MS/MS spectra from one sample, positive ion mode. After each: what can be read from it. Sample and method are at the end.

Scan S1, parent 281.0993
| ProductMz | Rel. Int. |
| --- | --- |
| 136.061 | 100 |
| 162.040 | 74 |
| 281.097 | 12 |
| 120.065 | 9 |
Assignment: Tentatively 3-hydroxy-2-(7H-purin-6-ylcarbamoylamino)butanoic acid, CC(O)C(NC(=O)Nc1ncnc2nc[nH]c12)C(=O)O (C10H12N6O4, [M+H]+). Confidence 0.66. RT 2.1 min.
Possible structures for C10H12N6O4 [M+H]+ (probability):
  3-hydroxy-2-(7H-purin-6-ylcarbamoylamino)butanoic acid, CC(O)C(NC(=O)Nc1ncnc2nc[nH]c12)C(=O)O, p=66%
  other, p=34%
Peak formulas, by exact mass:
  281.097: C10H13N6O4+ precursor
  162.040: C6H4N5O+
  136.061: C5H6N5+
  120.065: C4H10NO3+

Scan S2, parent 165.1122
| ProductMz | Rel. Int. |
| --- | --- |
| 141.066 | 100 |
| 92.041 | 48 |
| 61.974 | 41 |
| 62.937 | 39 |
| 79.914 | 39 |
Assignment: Ion formula probably C7H17O4+. RT 1.9 min.

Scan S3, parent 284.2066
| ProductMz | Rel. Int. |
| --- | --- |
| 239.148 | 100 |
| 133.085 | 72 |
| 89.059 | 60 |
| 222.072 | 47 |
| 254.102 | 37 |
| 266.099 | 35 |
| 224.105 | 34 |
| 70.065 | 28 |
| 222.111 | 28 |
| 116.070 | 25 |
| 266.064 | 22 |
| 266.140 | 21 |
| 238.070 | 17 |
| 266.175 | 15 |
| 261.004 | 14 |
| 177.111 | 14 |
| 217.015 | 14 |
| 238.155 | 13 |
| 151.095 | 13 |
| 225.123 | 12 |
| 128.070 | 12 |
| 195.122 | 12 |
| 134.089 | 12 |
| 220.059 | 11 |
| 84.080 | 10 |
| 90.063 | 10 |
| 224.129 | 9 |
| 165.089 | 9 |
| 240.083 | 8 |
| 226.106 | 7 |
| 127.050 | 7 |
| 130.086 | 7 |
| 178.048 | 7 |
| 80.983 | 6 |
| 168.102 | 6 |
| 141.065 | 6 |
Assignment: Ion formula probably C12H30NO6+. RT 1.4 min.

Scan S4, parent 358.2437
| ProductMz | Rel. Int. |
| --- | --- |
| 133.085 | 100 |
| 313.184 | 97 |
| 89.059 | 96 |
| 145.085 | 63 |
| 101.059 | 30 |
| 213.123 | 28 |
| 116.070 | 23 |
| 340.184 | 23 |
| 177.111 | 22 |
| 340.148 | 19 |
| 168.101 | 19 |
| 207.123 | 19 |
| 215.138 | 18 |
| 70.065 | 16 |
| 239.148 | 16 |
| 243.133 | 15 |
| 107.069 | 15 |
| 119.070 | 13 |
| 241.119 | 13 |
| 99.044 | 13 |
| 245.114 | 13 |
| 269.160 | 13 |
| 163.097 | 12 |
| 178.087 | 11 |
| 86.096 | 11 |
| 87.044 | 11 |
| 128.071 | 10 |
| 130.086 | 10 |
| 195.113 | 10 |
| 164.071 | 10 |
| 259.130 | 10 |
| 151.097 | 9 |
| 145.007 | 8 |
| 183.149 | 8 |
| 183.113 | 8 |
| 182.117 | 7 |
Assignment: Ion formula probably C15H36NO8+. This scan alone may not settle the call. Confidence 0.83. RT 2.4 min.
Peak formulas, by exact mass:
  313.184: C13H29O8+ (C2H7N lost)
  239.148: C10H23O6+
  182.117: C10H16NO2+
  177.111: C8H17O4+
  168.101: C9H14NO2+
  164.071: C9H10NO2+
  145.085: C7H13O3+
  119.070: C5H11O3+
  107.069: C4H11O3+
  101.059: C5H9O2+
  99.044: C5H7O2+
  89.059: C4H9O2+
  87.044: C4H7O2+

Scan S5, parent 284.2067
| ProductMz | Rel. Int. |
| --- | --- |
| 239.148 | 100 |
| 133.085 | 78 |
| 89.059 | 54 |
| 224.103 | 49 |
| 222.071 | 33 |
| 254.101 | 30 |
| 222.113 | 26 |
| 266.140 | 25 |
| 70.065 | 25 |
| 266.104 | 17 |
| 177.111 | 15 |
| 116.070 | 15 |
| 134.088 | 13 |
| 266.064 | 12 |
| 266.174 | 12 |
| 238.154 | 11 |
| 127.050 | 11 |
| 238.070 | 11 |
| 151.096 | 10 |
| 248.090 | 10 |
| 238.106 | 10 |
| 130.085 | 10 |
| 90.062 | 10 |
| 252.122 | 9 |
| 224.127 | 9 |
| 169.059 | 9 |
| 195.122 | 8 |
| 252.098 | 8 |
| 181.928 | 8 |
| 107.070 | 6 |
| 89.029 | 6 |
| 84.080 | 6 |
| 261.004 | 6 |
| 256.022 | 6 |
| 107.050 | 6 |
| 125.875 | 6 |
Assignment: The ion is C12H30NO6+. Class: Organooxygen compounds. This scan alone may not settle the call. Confidence 0.96. RT 1.4 min.
Peak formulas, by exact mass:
  239.148: C10H23O6+ (C2H7N lost)
  195.122: C8H19O5+ (C4H11NO lost)
  151.096: C6H15O4+
  107.070: C4H11O3+
  89.059: C4H9O2+

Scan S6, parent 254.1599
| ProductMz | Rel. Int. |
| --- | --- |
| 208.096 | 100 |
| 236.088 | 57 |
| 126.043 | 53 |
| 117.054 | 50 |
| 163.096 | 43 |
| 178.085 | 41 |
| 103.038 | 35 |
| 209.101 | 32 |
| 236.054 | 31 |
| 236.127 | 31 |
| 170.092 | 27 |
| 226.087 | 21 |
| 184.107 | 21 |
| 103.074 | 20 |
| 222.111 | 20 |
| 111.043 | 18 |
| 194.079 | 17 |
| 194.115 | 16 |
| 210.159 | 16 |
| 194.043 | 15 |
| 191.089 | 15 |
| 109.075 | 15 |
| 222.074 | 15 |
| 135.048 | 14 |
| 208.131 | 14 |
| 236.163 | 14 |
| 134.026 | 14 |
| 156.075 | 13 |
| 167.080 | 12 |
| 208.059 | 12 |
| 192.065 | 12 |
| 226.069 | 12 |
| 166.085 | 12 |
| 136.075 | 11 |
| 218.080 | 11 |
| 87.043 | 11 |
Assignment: The ion is C10H24NO6+. This scan alone may not settle the call. RT 1.6 min.

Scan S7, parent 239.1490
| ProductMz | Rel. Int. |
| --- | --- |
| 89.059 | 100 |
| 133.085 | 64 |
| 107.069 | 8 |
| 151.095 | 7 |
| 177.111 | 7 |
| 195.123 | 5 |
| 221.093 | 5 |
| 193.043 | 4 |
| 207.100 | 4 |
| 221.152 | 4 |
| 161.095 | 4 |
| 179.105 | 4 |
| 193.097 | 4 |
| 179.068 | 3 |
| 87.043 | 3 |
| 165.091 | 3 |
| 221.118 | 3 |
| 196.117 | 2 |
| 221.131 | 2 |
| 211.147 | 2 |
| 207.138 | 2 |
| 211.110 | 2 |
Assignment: Formula candidates: C10H23O6+ 0.82. If right, neutral C10H22O6, [M+H]+. If C10H23O6+: fragment formulas: 177.111 C8H17O4+, 151.095 C6H15O4+, 107.069 C4H11O3+, 89.059 C4H9O2+. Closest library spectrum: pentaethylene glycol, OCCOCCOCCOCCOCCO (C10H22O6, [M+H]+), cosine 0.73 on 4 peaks; too weak to name it. RT 1.4 min.

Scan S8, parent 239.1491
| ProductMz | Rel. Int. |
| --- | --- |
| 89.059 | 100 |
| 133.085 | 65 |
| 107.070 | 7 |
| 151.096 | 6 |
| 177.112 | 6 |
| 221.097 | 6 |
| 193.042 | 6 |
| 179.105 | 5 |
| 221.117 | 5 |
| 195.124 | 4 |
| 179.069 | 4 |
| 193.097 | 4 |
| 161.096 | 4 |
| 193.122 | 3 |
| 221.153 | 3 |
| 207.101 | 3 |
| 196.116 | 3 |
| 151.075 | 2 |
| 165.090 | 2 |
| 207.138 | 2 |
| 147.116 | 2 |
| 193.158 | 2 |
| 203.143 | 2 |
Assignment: Formula candidates: C10H23O6+ 0.67. If right, neutral C10H22O6, [M+H]+. If C10H23O6+: fragment formulas: 177.112 C8H17O4+, 151.096 C6H15O4+, 107.070 C4H11O3+, 89.059 C4H9O2+. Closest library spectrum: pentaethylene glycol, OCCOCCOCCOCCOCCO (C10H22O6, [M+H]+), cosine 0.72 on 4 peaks; too weak to name it. RT 1.4 min.

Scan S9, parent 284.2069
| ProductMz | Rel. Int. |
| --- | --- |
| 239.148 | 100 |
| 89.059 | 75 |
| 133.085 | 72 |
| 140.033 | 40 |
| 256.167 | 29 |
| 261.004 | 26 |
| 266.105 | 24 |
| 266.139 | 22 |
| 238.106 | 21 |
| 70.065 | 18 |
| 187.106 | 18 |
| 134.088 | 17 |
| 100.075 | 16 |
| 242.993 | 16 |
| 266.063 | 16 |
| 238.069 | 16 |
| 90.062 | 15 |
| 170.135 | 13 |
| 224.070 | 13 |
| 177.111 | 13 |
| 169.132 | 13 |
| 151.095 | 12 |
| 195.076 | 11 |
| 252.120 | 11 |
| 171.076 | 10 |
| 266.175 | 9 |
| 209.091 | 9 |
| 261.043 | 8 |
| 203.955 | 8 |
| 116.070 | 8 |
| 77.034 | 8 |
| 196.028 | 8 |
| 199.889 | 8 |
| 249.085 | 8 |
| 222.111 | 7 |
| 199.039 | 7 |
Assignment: The ion is C12H30NO6+. This scan alone may not settle the call. RT 1.2 min.

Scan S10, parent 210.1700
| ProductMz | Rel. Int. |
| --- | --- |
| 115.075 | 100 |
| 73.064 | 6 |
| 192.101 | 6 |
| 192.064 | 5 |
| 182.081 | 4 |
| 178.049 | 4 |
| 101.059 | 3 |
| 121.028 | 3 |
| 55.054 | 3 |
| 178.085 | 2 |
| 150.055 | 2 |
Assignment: Ion formula probably C9H24NO4+. Another ion of the same compound would help confirm this. Confidence 0.74. RT 2.0 min.
Peak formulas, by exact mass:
  115.075: C6H11O2+ (C3H13NO2 lost)
  73.064: C4H9O+

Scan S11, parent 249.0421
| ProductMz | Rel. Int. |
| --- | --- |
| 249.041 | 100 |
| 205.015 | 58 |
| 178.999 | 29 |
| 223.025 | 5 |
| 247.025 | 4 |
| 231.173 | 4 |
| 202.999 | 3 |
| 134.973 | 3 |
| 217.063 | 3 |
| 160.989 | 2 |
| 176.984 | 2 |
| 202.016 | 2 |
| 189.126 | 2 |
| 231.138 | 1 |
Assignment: Probably not a sample metabolite as such: iron adduct ion, FeC8H17O5+. Confidence 0.78. RT 1.6 min.

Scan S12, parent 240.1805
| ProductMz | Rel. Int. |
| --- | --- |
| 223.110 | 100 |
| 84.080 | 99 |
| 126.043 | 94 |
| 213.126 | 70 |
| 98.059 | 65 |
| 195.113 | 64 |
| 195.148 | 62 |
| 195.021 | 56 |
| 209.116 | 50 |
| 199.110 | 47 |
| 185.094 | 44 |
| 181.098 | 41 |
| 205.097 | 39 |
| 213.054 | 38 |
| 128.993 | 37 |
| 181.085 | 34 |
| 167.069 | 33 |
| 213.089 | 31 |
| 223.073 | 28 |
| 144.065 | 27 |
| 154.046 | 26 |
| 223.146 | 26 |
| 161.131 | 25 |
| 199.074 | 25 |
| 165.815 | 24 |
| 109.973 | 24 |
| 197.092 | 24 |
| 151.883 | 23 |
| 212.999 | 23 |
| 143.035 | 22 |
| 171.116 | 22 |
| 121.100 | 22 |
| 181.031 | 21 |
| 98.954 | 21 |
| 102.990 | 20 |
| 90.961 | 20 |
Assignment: The ion is C10H26NO5+. This scan alone may not settle the call. Some main peaks are unassigned, so the spectrum may be mixed. RT 1.5 min.

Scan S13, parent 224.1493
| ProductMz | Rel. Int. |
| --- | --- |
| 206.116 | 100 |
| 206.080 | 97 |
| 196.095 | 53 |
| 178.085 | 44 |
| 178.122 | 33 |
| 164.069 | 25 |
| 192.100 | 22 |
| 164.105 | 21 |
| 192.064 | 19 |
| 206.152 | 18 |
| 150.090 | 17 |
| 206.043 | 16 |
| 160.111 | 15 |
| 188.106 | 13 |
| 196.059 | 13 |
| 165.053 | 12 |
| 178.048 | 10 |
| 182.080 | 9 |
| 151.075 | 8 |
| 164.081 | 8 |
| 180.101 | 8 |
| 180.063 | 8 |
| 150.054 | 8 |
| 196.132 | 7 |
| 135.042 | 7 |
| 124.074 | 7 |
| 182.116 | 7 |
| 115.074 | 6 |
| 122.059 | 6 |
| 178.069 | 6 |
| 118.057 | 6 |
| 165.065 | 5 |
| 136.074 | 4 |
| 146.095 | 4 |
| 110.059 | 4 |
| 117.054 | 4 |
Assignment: Fragments with one fitting formula: 164.081 C8H10N3O+, 150.090 C9H12NO+. No confident formula. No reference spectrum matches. RT 1.9 min.

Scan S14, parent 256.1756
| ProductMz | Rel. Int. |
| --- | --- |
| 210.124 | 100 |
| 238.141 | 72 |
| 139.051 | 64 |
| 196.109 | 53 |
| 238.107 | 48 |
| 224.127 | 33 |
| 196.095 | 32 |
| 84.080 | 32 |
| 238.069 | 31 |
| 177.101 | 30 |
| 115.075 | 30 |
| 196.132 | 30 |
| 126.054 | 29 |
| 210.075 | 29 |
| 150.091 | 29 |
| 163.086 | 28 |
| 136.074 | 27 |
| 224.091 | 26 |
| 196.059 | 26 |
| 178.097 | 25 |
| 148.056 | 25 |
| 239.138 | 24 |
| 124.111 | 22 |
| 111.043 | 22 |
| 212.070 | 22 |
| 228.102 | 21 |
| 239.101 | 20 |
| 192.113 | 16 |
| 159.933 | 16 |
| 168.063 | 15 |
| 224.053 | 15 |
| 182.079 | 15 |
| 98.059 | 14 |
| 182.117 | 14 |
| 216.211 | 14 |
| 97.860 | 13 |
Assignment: No confident formula. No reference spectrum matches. RT 2.2 min.

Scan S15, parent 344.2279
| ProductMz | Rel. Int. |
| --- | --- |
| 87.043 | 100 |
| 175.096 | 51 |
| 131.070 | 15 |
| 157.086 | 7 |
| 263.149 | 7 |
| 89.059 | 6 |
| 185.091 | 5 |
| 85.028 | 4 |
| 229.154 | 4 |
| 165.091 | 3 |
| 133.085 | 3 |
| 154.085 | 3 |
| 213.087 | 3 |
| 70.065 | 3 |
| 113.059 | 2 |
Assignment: [M+NH4]+ of C14H30O8, probably heptaethylene glycol, OCCOCCOCCOCCOCCOCCOCCO. Class: Organooxygen compounds. Confidence 0.79. RT 2.4 min.
Possible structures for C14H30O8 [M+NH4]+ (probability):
  heptaethylene glycol, OCCOCCOCCOCCOCCOCCOCCO, p=79%
  other, p=21%
Peak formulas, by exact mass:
  175.096: C8H15O4+
  157.086: C8H13O3+
  131.070: C6H11O3+
  89.059: C4H9O2+
  87.043: C4H7O2+
  85.028: C4H5O2+

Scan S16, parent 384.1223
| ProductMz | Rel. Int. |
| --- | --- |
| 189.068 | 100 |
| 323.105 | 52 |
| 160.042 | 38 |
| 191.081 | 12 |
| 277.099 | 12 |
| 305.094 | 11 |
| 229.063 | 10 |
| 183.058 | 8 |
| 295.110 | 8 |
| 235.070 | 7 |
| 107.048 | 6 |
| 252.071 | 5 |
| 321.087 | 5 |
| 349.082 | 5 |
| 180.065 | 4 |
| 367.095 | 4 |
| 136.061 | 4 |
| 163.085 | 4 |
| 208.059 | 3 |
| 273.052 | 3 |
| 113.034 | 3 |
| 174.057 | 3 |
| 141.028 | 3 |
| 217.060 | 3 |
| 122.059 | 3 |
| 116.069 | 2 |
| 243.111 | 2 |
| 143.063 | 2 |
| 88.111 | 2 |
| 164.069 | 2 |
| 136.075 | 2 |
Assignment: [M+H]+ of C16H21N3O6S; a weak lead is amoxicilloic acid, CC1(C)SC(C(NC(=O)C(N)c2ccc(O)cc2)C(=O)O)NC1C(=O)O or something close to it. Class: Carboxylic acids and derivatives. Confidence 0.52. RT 1.3 min.
Possible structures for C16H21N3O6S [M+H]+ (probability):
  amoxicilloic acid, CC1(C)SC(C(NC(=O)C(N)c2ccc(O)cc2)C(=O)O)NC1C(=O)O, p=52%
  CC(C)(S)C(N=CC(NC(=O)C(N)c1ccc(O)cc1)C(=O)O)C(=O)O, p=5%
  other, p=43%
Peak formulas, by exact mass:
  367.095: C16H19N2O6S+ (NH3 lost)
  323.105: C15H19N2O4S+ (CH3NO2 lost)
  305.094: C15H17N2O3S+ (CH5NO3 lost)
  295.110: C14H19N2O3S+ (C2H3NO3 lost)
  277.099: C14H17N2O2S+
  235.070: C11H11N2O4+
  229.063: C9H13N2O3S+
  191.081: C10H11N2O2+
  183.058: C8H11N2OS+
  180.065: C9H10NO3+
  160.042: C6H10NO2S+
  107.048: C7H7O+

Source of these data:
Source given for the study: environmental samples
Mass spectrometer: LTQ Orbitrap Elite
Study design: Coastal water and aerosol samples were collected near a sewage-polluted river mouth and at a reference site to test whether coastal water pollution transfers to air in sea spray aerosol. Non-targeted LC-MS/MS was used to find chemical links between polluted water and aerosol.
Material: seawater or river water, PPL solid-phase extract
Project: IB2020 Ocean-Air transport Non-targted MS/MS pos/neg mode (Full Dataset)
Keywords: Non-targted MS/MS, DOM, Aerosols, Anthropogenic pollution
